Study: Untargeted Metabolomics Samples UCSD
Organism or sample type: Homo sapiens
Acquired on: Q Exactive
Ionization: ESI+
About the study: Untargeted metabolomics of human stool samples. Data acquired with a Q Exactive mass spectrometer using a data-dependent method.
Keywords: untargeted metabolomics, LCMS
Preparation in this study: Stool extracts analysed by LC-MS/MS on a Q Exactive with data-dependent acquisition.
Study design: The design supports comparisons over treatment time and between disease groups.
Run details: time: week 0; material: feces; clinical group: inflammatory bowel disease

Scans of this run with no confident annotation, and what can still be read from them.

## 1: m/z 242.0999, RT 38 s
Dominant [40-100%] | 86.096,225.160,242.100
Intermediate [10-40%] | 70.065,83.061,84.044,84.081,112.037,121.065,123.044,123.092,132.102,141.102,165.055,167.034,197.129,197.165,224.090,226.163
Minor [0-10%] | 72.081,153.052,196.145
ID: Ion formula C9H17NNaO5+; adduct and structure open.

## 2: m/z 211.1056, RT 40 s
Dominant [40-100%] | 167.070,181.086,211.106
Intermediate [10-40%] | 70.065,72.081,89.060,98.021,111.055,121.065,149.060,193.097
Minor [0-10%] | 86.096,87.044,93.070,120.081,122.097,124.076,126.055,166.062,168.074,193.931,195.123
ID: Ion formula C8H16N2NaO3+; adduct and structure open. This scan alone may not settle the call.

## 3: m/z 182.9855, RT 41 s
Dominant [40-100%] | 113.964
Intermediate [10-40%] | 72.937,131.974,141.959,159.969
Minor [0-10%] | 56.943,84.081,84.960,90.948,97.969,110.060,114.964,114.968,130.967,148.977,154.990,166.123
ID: Likely inorganic or metal-containing ion.

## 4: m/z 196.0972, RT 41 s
Dominant [40-100%] | 136.076 [C8H10NO+ tyrosine immonium],137.060 [C8H9O2+ (loss of C2H5NO)]
Intermediate [10-40%] | 73.029 [C3H5O2+ (loss of C7H9NO)],86.096,89.060 [C4H9O2+ (loss of C6H5NO)],119.049 [C8H7O+ (loss of C2H7NO2)],137.079,147.044 [C9H7O2+ (loss of CH7NO)],172.953,179.070 [C10H11O3+ (loss of NH3)],196.097 [C10H14NO3+ precursor]
Minor [0-10%] | 72.081 [C4H10N+ (loss of C6H4O3)],84.044 [C4H6NO+ (loss of C6H8O2)],91.054 [C7H7+ benzyl/tropylium],125.964,126.972,131.951,134.097 [C9H12N+ (loss of CH2O3)],149.961,165.066,172.978,179.118
ID: [M+H]+ of C10H13NO3, probably Tyrosine methyl ester, COC(=O)C(N)Cc1ccc(O)cc1.
Chance of each structure for C10H13NO3 [M+H]+: Tyrosine methyl ester, COC(=O)C(N)Cc1ccc(O)cc1 (74%); not listed (26%)

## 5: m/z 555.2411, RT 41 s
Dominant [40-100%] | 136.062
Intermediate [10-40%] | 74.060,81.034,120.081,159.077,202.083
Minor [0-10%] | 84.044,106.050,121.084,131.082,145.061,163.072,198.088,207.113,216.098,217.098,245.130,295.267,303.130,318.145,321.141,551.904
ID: Ion formula probably C26H36N4NaO8+. This ion alone may not settle the call.

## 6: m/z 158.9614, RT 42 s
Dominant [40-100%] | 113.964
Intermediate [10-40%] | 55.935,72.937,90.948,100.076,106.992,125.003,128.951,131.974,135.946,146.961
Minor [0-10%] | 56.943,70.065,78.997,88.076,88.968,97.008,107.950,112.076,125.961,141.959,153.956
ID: Likely inorganic or metal-containing ion.

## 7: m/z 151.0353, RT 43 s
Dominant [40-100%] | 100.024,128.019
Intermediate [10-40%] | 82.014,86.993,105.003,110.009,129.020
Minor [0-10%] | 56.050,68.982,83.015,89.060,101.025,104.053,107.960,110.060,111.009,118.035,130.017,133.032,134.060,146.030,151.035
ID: Probably not a sample metabolite as such: magnesium adduct ion, MgC5H7N2O2+.

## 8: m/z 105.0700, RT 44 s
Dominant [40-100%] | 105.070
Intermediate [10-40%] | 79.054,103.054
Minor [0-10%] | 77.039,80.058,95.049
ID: Ion formula C8H9+; adduct and structure open.

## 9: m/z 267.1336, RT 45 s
Dominant [40-100%] | 121.065 [C8H9O+ (loss of C5H10N2O3)]
Intermediate [10-40%] | 84.044 [C4H6NO+ (loss of C9H13NO3)],130.050 [C5H8NO3+ (loss of C8H11NO)],138.092 [C8H12NO+ (loss of C5H7NO3)],250.107 [C13H16NO4+ (loss of NH3)],267.133 [C13H19N2O4+ precursor]
Minor [0-10%] | 70.065,72.081,86.097,91.891,105.070,114.092,120.081 [C8H10N+ (loss of C5H9NO4)],122.068,139.095,140.071,167.082,177.103,206.790,221.128 [C12H17N2O2+ (loss of CH2O2)],249.124 [C13H17N2O3+ (loss of H2O)],251.112
ID: [M+H]+ of C13H18N2O4; best candidate, uncertain: gamma-glutamyltyramine, NC(CCC(=O)NCCc1ccc(O)cc1)C(=O)O.
Chance of each structure for C13H18N2O4 [M+H]+: gamma-glutamyltyramine, NC(CCC(=O)NCCc1ccc(O)cc1)C(=O)O (70%); NC(=O)CCC(NCCc1ccc(O)cc1)C(=O)O (3%); not listed (27%)

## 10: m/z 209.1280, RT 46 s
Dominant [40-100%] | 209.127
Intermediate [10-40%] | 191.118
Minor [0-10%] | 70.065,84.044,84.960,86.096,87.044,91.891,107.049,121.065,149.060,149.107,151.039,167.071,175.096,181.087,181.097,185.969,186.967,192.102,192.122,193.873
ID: Mass differences fit NH3 to 192.102, H2O to 191.118, C2H4 to 181.097, C2H4O2 to 149.107. Fragments with one fitting formula: 149.107 C9H13N2+, 121.065 C8H9O+, 107.049 C7H7O+, 87.044 C4H7O2+, 86.096 C5H12N+, 84.044 C4H6NO+, 70.065 C4H8N+.

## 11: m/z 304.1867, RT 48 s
Dominant [40-100%] | 159.113 [C7H15N2O2+ (loss of C6H11NO3)]
Intermediate [10-40%] | 72.081 [C4H10N+],86.096 [C5H12N+],152.071 [C8H10NO2+ (loss of C5H16N2O3)],187.108 [C8H15N2O3+ (loss of C5H11NO2)]
Minor [0-10%] | 60.045 [C2H6NO+],84.081,87.055 [C3H7N2O+],114.092 [C6H12NO+ (loss of C7H14N2O4)],118.086 [C5H12NO2+ (loss of C8H14N2O3)],127.050,132.102 [C6H14NO2+ (loss of C7H12N2O3)],145.061,147.077,153.074,159.092,160.116,173.129 [C8H17N2O2+ (loss of C5H9NO3)],175.072,188.112,201.124,240.134
ID: [M+H]+ of C13H25N3O5; a weak lead is Ser-Val-Val, CC(C)C(NC(=O)C(NC(=O)C(N)CO)C(C)C)C(=O)O or something close to it.
Chance of each structure for C13H25N3O5 [M+H]+: Ser-Val-Val, CC(C)C(NC(=O)C(NC(=O)C(N)CO)C(C)C)C(=O)O (65%); not listed (35%)

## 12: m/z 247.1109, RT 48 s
Dominant [40-100%] | 104.053 [C4H10NS+ (loss of C6H9NO3)],116.071 [C5H10NO2+ (loss of C5H9NOS)]
Intermediate [10-40%] | 56.050 [C3H6N+ (loss of C7H13NO3S)],70.065 [C4H8N+ (loss of C6H11NO3S)],72.081 [C4H10N+ (loss of C6H9NO3S)],86.097 [C5H12N+ (loss of C5H7NO3S)],88.039 [C3H6NO2+ (loss of C7H13NOS)],132.102 [C6H14NO2+ (loss of C4H5NOS)],152.071 [C8H10NO2+ (loss of C2H9NOS)],187.108 [C8H15N2O3+ (loss of C2H4S)],247.111 [C10H19N2O3S+ precursor]
Minor [0-10%] | 61.011 [C2H5S+ (loss of C8H14N2O3)],84.960,117.074,127.087 [C6H11N2O+ (loss of C4H8O2S)],130.050 [C5H8NO3+ (loss of C5H11NS)],141.102 [C7H13N2O+ (loss of C3H6O2S)],199.108 [C9H15N2O3+ (loss of CH4S)],201.124 [C9H17N2O3+ (loss of CH2S)],212.092,224.927,229.118
ID: [M+H]+ of C10H18N2O3S; probably Methionylproline, CSCCC(N)C(=O)N1CCCC1C(=O)O or a near isomer. Class: Carboxylic acids and derivatives.
Chance of each structure for C10H18N2O3S [M+H]+: Methionylproline, CSCCC(N)C(=O)N1CCCC1C(=O)O (73%); not listed (27%)

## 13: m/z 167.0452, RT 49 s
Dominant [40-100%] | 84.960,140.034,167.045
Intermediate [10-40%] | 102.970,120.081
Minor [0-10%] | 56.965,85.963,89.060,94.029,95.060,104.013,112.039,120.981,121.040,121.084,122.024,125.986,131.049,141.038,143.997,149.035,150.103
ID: C7H7N2O3+; most likely C7H6N2O3 as [M+H]+. No structure assigned.

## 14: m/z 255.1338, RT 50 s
Dominant [40-100%] | 148.112 [C10H14N+ (loss of C2H5NO4)],175.123 [C11H15N2+ (loss of CH4O4)]
Intermediate [10-40%] | 84.081 [C5H10N+ (loss of C7H9NO4)],158.096 [C11H12N+ (loss of CH7NO4)],176.126
Minor [0-10%] | 82.065 [C5H8N+ (loss of C7H11NO4)],94.065 [C6H8N+ (loss of C6H11NO4)],96.081,120.081,132.081,134.097,143.073,146.097,148.076,149.115,159.100,160.099,163.123,173.108,176.107 [C11H14NO+ (loss of CH5NO3)],219.113 [C12H15N2O2+ (loss of 2 H2O)],237.123 [C12H17N2O3+ (loss of H2O)]
ID: [M+H]+ of C12H18N2O4; best candidate, uncertain: pyrraline, NC(CCCCn1c(C=O)ccc1CO)C(=O)O.
Chance of each structure for C12H18N2O4 [M+H]+: pyrraline, NC(CCCCn1c(C=O)ccc1CO)C(=O)O (70%); NC(CCCCc1cc(CO)[nH]c1C=O)C(=O)O (4%); not listed (26%)

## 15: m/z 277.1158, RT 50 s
Dominant [40-100%] | 232.094 [C11H15NNaO3+ (loss of CH3NO)],277.116 [C12H18N2NaO4+ precursor]
Minor [0-10%] | 59.951,60.045 [C2H6NO+],72.081 [C4H10N+],84.045,84.081,86.096 [C5H12N+ (loss of C7H6NNaO4)],116.071 [C5H10NO2+ (loss of C7H8NNaO2)],130.086,132.102 [C6H14NO2+ (loss of C6H4NNaO2)],136.076 [C8H10NO+ (loss of C4H8NNaO3)],145.061,157.097,189.123,196.176,213.923,216.099,233.097,253.880,259.105 [C12H16N2NaO3+ (loss of H2O)],260.108
ID: C12H18N2NaO4+; most likely C12H18N2O4 as [M+Na]+. No structure assigned.
